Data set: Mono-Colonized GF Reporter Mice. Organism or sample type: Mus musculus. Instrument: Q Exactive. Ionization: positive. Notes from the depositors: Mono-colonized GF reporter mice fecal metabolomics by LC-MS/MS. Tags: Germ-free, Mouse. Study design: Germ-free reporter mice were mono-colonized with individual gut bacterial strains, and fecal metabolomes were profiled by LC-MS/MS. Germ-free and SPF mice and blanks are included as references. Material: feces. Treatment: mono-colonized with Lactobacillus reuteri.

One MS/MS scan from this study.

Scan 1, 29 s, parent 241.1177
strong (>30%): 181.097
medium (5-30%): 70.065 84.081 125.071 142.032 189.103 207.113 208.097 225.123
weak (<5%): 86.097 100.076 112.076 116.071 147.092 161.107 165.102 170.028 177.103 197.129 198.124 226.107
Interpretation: Precursor loses C2H4O2 to 181.097. Fragments with one fitting formula: 125.071 C6H9N2O+, 84.081 C5H10N+, 70.065 C4H8N+.
